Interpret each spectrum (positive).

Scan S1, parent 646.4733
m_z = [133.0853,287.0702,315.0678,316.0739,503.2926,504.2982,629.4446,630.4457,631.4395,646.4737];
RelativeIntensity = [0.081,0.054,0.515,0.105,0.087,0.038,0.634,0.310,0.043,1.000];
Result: Tentative formulas, best first: C35H68NO7S+ 0.61. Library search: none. tR 21.5 min.

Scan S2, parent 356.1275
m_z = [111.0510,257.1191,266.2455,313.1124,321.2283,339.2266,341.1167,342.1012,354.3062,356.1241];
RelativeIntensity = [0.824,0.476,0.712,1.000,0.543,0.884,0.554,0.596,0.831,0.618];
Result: Formula: undetermined. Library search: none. tR 21.5 min.

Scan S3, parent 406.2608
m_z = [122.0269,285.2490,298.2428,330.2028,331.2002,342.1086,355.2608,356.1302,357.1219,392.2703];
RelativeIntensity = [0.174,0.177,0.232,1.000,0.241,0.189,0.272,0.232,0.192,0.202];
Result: Ion formula probably C23H36NO5+. Some main peaks are unassigned, so the spectrum may be mixed. tR 21.5 min.

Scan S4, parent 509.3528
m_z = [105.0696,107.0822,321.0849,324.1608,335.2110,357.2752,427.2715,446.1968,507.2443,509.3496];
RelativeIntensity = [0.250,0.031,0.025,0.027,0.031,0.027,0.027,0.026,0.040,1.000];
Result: Small ions: 105.0696 C8H9+. Formula: undetermined. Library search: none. tR 21.6 min.

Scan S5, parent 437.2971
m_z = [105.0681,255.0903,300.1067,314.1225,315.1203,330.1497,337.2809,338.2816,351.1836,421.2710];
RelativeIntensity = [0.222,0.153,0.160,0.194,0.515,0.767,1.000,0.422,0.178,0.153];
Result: Formula: undetermined. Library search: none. tR 21.8 min.

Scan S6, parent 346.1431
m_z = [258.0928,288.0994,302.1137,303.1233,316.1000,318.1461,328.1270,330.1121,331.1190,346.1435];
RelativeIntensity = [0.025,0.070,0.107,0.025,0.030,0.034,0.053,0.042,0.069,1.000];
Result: Losses from the precursor: CO to 318.1461. Formula: undetermined. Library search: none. tR 21.8 min.

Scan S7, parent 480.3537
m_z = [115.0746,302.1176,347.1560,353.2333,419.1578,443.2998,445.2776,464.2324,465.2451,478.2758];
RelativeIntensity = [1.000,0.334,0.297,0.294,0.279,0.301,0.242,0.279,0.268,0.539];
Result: Formula: undetermined. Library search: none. tR 21.8 min.

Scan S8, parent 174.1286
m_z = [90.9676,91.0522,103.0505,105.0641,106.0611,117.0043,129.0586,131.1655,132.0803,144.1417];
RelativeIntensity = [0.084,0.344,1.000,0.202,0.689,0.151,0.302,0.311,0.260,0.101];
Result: Ion formula probably C12H16N+. Some main peaks are unassigned, so the spectrum may be mixed. tR 21.9 min.

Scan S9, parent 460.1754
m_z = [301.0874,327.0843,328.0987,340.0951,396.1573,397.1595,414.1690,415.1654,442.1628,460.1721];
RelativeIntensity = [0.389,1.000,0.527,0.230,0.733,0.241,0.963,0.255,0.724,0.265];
ion = ["","C18H15O6+","","C22H14NO3+","C26H22NO3+","","C26H24NO4+","","C27H24NO5+","C27H26NO6+ (precursor)"]
Result: Ion formula probably C27H26NO6+. tR 22.0 min.

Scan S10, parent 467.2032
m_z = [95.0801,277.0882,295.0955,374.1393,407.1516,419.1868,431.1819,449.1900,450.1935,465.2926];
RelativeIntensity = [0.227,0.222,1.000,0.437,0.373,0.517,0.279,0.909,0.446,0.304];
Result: Losses from the precursor: H2O to 449.1900. Tentative formulas, best first: C20H32N2NaO9+ 0.18; C26H31N2O4S+ 0.16. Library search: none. tR 22.0 min.

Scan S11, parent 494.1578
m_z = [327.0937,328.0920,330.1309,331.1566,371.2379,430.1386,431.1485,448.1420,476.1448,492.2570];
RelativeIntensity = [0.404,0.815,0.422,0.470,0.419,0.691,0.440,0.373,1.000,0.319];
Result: Losses from the precursor: H2O to 476.1448, CH2O2 + H2O to 430.1386. Formula: undetermined. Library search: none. tR 22.2 min.

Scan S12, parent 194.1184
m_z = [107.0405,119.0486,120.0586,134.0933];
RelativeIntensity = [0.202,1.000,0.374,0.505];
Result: Composition C11H16NO2+; not identified further. Some main peaks are unassigned, so the spectrum may be mixed. tR 22.2 min.

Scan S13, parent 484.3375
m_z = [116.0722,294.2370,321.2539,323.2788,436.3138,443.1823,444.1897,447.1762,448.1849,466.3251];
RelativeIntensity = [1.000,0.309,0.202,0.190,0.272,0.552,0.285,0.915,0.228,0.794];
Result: Losses from the precursor: H2O to 466.3251. Formula: undetermined. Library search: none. tR 22.5 min.

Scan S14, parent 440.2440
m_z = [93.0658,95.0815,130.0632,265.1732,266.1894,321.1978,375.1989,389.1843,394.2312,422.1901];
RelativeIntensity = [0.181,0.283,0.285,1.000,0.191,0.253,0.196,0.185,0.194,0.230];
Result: Formula: undetermined. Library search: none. tR 22.5 min.

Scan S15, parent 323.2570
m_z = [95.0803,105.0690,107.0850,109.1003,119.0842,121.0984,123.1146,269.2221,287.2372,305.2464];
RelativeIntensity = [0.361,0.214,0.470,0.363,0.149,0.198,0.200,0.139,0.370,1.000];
ion = ["","C8H9+","C8H11+","C8H13+","C9H11+","","","","C20H31O+","C20H33O2+"]
Result: Ion formula probably C20H35O3+. tR 22.6 min.

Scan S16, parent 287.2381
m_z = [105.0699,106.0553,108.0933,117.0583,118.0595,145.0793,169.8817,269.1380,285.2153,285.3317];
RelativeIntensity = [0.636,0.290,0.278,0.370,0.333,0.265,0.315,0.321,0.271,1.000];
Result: Small ions: 105.0699 C8H9+. Formula: undetermined. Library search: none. tR 22.6 min.

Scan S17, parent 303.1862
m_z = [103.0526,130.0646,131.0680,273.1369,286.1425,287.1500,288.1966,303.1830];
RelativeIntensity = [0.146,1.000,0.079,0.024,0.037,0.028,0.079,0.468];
ion = ["","C9H8N+","","","","","","C21H23N2+ (precursor)"]
Result: Likely formula C21H22N2 ([M+H]+, ion C21H23N2+). A better scan would help confirm this. tR 22.6 min.

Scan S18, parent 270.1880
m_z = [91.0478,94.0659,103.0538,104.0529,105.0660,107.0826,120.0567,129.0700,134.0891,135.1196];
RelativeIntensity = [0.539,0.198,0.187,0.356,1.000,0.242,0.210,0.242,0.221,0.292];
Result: Formula: undetermined. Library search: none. tR 22.7 min.

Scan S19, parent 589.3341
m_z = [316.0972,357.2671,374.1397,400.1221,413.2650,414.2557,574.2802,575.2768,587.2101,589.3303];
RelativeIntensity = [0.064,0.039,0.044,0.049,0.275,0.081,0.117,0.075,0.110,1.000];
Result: Formula: undetermined. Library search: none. tR 22.8 min.

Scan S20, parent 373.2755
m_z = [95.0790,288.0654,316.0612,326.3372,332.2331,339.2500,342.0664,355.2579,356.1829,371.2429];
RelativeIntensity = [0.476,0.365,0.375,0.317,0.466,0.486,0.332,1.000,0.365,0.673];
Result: Ion formula probably C24H37O3+. Some main peaks are unassigned, so the spectrum may be mixed. tR 22.8 min.

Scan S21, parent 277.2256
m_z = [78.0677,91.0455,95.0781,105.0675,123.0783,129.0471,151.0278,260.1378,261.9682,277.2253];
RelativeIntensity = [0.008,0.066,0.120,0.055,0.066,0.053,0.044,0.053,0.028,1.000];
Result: Composition C15H30N2NaO+; not identified further. This ion alone may not settle the call. tR 22.9 min.

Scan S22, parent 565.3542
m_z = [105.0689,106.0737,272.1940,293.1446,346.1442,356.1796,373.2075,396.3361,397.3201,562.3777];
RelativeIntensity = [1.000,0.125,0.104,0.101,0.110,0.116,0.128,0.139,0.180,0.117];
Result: Small ions: 105.0689 C8H9+. Formula: undetermined. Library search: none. tR 23.2 min.

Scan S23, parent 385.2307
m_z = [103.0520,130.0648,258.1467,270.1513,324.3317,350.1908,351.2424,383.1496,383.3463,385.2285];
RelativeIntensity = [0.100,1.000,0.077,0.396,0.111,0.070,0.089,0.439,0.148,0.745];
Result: Small ions: 130.0648 C9H8N+. Formula: undetermined. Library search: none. tR 23.2 min.

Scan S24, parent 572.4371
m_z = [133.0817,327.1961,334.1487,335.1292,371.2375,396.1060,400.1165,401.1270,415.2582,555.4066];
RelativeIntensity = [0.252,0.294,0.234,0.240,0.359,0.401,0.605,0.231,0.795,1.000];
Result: Ion formula probably C28H62NO10+. A better scan would help confirm this. Some main peaks are unassigned, so the spectrum may be mixed. tR 23.2 min.

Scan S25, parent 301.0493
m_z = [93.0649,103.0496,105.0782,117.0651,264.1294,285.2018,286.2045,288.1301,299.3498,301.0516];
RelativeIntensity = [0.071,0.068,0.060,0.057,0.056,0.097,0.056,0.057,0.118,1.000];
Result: Small ions: 117.0651 C4H9N2O2+, 103.0496 C3H7N2O2+. Formula: undetermined. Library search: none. tR 23.3 min.

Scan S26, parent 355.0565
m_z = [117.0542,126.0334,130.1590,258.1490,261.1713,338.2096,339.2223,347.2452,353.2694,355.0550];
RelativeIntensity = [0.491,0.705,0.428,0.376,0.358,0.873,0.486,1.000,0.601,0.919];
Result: Small ions: 130.1590 C8H20N+, 117.0542 C5H9O3+. Formula: undetermined. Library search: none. tR 23.3 min.

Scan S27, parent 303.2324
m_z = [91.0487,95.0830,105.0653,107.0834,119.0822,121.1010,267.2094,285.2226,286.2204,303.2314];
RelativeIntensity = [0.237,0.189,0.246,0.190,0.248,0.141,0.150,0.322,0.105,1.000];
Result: Composition C20H31O2+; not identified further. tR 23.4 min.

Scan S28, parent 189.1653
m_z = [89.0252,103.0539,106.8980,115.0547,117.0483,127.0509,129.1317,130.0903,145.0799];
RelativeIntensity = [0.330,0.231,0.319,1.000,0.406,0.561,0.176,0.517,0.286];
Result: Losses from the precursor: C3H9N to 130.0903. Small ions: 103.0539 C8H7+. Formula: undetermined. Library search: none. tR 23.4 min.

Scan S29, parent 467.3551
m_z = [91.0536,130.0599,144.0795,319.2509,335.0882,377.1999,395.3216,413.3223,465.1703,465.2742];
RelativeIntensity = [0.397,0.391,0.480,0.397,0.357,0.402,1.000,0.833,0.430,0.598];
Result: Small ions: 144.0795 C10H10N+, 91.0536 C7H7+. Formula: undetermined. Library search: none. tR 23.6 min.

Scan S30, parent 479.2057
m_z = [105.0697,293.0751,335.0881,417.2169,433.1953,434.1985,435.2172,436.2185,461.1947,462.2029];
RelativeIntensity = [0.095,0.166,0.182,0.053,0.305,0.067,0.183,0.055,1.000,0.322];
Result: Ion formula probably C26H32NaO7+. tR 23.7 min.

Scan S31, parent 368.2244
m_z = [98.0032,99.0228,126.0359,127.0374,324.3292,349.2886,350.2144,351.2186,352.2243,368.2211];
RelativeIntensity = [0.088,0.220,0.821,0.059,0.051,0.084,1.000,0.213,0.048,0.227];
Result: Tentative formulas, best first: C20H34NO3S+ 0.20. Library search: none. tR 23.7 min.

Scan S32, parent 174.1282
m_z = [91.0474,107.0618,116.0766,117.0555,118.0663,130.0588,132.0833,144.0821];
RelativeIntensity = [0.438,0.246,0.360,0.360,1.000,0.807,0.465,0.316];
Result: Composition C12H16N+; not identified further. Some main peaks are unassigned, so the spectrum may be mixed. tR 23.8 min.

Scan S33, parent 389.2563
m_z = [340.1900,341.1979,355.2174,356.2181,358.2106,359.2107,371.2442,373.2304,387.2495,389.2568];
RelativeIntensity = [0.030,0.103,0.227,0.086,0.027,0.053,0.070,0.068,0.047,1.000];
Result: Losses from the precursor: H2O to 371.2442, CH5N to 358.2106. Formula: undetermined. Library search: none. tR 24.0 min.

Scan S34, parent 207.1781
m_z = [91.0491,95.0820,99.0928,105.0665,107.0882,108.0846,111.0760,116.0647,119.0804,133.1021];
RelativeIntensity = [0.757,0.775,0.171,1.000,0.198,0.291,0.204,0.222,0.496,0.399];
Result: Formula: undetermined. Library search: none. tR 24.2 min.

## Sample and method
Species: Bacteria (unidentified marine isolate)
Instrument: micrOTOF-Q II
This injection: medium: A1 liquid medium; material: bacterial culture extract; method: C18 reverse phase, ESI positive, micrOTOF-Q II; extract: ethyl acetate; setting: cnidarian-associated; insecticidal activity class: C
Study: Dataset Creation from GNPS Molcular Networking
